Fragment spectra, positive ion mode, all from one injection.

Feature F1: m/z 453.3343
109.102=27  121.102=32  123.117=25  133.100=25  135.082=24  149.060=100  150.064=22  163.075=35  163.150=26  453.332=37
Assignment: Fragments: 163.075 C10H11O2+, 149.060 C9H9O2+, 123.117 C9H15+. Best ion formula, uncertain: C30H45O3+. Elutes at 6.7 min.

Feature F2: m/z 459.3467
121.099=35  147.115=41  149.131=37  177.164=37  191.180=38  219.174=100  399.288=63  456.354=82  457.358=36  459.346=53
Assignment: Peaks explained: 399.288 C26H39O3+, 219.174 C15H23O+, 177.164 C13H21+. Best ion formula, uncertain: C29H47O4+. Elutes at 6.8 min.

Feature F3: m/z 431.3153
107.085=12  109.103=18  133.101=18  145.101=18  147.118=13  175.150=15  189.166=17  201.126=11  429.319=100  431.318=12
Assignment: Fragments: 201.126 C14H17O+, 107.085 C8H11+. Composition C27H43O4+; not identified further. Much of the strong signal is not assigned to this ion. Elutes at 6.8 min.

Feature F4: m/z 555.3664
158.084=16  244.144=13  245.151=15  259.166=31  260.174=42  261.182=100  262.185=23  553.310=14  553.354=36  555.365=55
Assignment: No confident match or formula. Elutes at 6.9 min.

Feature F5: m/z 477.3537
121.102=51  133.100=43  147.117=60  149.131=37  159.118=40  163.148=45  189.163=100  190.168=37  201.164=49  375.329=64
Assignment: Small ions: 163.148 C12H19+. Elutes at 7.0 min.

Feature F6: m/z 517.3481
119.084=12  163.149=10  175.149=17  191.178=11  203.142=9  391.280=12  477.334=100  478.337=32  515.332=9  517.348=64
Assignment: No confident match or formula. Elutes at 7.0 min.

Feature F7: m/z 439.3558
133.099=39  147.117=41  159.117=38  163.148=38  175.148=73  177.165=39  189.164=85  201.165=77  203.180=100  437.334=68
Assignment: Composition C30H47O2+; not identified further. Elutes at 7.0 min.

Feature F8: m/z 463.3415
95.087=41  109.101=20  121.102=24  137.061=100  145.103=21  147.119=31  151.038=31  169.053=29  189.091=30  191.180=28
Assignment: Peaks explained: 189.091 C12H13O2+, 109.101 C8H13+. Best ion formula, uncertain: C28H47O5+. Elutes at 7.0 min.

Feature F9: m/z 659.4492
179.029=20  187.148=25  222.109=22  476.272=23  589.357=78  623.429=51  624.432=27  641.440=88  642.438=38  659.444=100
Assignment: Losses from the precursor: H2O to 641.440, 2 H2O to 623.429. Elutes at 7.1 min.

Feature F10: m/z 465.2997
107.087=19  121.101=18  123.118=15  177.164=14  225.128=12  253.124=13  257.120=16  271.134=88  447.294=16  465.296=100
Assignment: Not annotated. Elutes at 7.2 min.

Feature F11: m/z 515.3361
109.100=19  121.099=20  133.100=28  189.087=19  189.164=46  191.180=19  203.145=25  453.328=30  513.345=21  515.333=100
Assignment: Small ions: 109.100 C8H13+. Elutes at 7.2 min.

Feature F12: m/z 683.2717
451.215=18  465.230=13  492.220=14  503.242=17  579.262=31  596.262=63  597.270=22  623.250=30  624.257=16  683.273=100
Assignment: Losses from the precursor: C2H4O2 to 623.250, C3H2O3 to 597.270. Elutes at 7.4 min.

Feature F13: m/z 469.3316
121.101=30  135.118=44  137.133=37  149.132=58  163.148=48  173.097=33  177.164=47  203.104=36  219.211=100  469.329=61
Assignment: Likely formula C30H44O4 ([M+H]+, ion C30H45O4+). A better scan would help confirm this. Elutes at 7.5 min.

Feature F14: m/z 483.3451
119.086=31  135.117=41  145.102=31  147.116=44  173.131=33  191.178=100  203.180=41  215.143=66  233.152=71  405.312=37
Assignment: Fragment formulas: 215.143 C15H19O+, 203.180 C15H23+, 119.086 C9H11+. Composition C31H47O4+; not identified further. Elutes at 7.5 min.

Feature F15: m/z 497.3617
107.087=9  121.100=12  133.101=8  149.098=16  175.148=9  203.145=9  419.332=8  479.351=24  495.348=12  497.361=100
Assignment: Losses from the precursor: H2O to 479.351. Fragments: 479.351 C32H47O3+, 419.332 C30H43O+, 175.148 C13H19+. Composition C32H49O4+; not identified further. Elutes at 7.6 min.

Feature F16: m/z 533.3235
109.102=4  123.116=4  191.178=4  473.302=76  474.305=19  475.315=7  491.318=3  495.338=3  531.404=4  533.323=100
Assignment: Losses from the precursor: C2H4O2 to 473.302. Peaks explained: 491.318 C32H43O4+, 473.302 C30H42NaO3+, 123.116 C9H15+, 109.102 C8H13+. Likely formula C32H46O5 ([M+Na]+, ion C32H46NaO5+). Elutes at 7.7 min.

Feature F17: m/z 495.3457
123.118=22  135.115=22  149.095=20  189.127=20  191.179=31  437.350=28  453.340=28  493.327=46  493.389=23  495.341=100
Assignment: Best ion formula, uncertain: C30H48NaO4+. Another ion of the same compound would help confirm this. Elutes at 7.7 min.

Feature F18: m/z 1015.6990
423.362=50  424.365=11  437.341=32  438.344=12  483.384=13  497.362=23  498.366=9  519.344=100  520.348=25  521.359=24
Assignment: Main product ions: 437.341 C30H45O2+, 423.362 C30H47O+. Best ion formula, uncertain: C64H96NaO8+. Elutes at 8.0 min.

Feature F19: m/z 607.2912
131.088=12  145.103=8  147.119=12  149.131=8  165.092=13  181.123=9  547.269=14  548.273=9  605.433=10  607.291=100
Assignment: Losses from the precursor: C2H4O2 to 547.269. Best ion formula, uncertain: C36H39N4O5+. A better scan would help confirm this. Elutes at 8.2 min.

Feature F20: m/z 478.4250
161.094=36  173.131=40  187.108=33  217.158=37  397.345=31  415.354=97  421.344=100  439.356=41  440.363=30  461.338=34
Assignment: Assigned ions: 397.345 C28H45O+, 217.158 C15H21O+. Best ion formula, uncertain: C30H56NO3+. Elutes at 8.3 min.

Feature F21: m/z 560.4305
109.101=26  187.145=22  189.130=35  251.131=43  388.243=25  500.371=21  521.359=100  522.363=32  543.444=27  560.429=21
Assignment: Assigned ions: 500.371 C31H50NO4+, 109.101 C8H13+. Best ion formula, uncertain: C34H58NO5+. Much of the strong signal is not assigned to this ion. Elutes at 8.3 min.

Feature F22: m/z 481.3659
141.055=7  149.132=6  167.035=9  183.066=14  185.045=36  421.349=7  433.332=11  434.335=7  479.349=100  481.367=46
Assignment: Composition C30H50NaO3+; not identified further. Another ion of the same compound would help confirm this. Elutes at 8.4 min.

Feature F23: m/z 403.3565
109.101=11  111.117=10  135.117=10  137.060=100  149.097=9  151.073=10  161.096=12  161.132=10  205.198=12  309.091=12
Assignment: Assigned ions: 161.096 C11H13O+, 137.060 C8H9O2+. Likely formula C27H46O2 ([M+H]+, ion C27H47O2+). Likely class: Prenol lipids. Elutes at 8.4 min.

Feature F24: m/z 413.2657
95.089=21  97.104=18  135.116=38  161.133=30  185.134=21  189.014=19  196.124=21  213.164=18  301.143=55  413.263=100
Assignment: Small ions: 161.133 C12H17+. Elutes at 8.4 min.

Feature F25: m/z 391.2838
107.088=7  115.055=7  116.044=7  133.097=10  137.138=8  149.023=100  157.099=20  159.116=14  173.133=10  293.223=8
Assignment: Peaks explained: 159.116 C12H15+, 149.023 C8H5O3+. Likely formula C24H38O4 ([M+H]+, ion C24H39O4+). Likely class: Benzene and substituted derivatives. Elutes at 8.5 min.
Chance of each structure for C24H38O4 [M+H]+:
- 4% Dioctyl Phthalate, CCCCCCCCOC(=O)c1ccccc1C(=O)OCCCCCCCC
- 4% Diisooctyl phthalate, CC(C)CCCCCOC(=O)c1ccccc1C(=O)OCCCCCC(C)C
- 3% Di-n-2-propylpentylphthalate, CCCC(CCC)COC(=O)c1ccccc1C(=O)OCC(CCC)CCC
- 89% other

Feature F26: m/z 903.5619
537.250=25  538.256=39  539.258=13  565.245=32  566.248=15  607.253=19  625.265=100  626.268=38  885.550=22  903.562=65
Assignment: Losses from the precursor: H2O to 885.550. Best ion formula, uncertain: C55H75N4O7+. A better scan would help confirm this. Elutes at 8.5 min.

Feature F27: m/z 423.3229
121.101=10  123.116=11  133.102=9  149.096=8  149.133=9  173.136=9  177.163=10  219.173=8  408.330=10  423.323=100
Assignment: Main product ions: 177.163 C13H21+, 149.133 C11H17+, 149.096 C10H13O+, 123.116 C9H15+. Best ion formula, uncertain: C27H44NaO2+. Elutes at 8.6 min.
Chance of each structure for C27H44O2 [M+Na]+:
- 30% alfacalcidol, C=C1C(=CC=C2CCCC3(C)C2CCC3C(C)CCCC(C)C)CC(O)CC1O
- 6% Calcidiol, C=C1CCC(O)CC1=CC=C1CCCC2(C)C1CCC2C(C)CCCC(C)(C)O
- 4% 7-Oxocholesterol, CC(C)CCCC(C)C1CCC2C3C(=O)C=C4CC(O)CCC4(C)C3CCC12C
- 60% other

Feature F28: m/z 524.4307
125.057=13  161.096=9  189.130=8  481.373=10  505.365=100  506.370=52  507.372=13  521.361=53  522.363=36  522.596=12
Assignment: No confident match or formula. Elutes at 8.7 min.

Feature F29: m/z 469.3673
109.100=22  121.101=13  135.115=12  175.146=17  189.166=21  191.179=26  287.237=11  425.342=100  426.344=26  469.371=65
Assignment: Small ions: 109.100 C8H13+. Elutes at 8.7 min.

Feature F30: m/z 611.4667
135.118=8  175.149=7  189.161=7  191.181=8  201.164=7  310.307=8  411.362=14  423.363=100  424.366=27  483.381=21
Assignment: Fragments: 483.381 C32H51O3+, 423.363 C30H47O+. Best ion formula, uncertain: C39H63O5+. Elutes at 8.8 min.
Chance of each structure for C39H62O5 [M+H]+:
- 4% C=C(C)C1CCC2(COC(=O)CC3(CC(=O)O)CCCC3)CCC3(C)C(CCC4C5(C)CCC(O)C(C)(C)C5CCC43C)C12
- 3% C=C(C)C1CCC2(CCC=O)CCC3(C)C(CCC4C5(C)CCC(OC(=O)CC(C)(C)CC(=O)O)C(C)(C)C5CCC43C)C12
- 3% C=C(C)C1CCC2(CC(C)=O)CCC3(C)C(CCC4C5(C)CCC(OC(=O)CC(C)(C)CC(=O)O)C(C)(C)C5CCC43C)C12
- 90% other

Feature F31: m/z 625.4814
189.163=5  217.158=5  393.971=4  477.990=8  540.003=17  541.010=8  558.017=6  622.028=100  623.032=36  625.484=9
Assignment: Best ion formula, uncertain: C38H66NaO5+. Another ion of the same compound would help confirm this. Much of the strong signal is not assigned to this ion. Elutes at 8.9 min.

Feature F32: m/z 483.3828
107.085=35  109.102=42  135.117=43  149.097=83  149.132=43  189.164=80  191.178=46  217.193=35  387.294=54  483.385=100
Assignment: Main product ions: 191.178 C14H23+, 189.164 C14H21+, 149.132 C11H17+, 149.097 C10H13O+. Composition C32H51O3+; not identified further. Elutes at 8.9 min.

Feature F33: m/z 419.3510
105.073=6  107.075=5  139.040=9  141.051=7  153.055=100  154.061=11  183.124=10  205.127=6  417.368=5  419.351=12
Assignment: Likely formula C27H46O3 ([M+H]+, ion C27H47O3+). A better scan would help confirm this. Elutes at 9.0 min.
Chance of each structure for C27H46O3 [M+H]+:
- 7% CCCCCCCCCCCCCCCCCCCCC1=CC(=O)C=C(OC)C1=O (in silico)
- 3% COc1c(O)cc(O)cc1CCC(C)CCCC(C)CCCC(C)CCC=C(C)C
- 90% other

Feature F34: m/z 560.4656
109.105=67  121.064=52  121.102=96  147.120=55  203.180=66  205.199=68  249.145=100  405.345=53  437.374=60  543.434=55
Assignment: Fragments: 203.180 C15H23+, 121.064 C8H9O+. Best ion formula, uncertain: C35H62NO4+. Much of the strong signal is not assigned to this ion. Elutes at 9.1 min.

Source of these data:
Sample origin: Atta texana
MS platform: maXis
Study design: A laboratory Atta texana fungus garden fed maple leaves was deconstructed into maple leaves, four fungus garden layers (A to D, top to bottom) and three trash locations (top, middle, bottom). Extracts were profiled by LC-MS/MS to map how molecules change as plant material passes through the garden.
Setting: fungus garden layer D
Material: fungus garden
Extract: dichloromethane-methanol (2:1)
Method: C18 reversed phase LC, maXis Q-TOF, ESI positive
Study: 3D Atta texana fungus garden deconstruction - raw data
Tags: Atta texana, Fungus-growing Atta texana
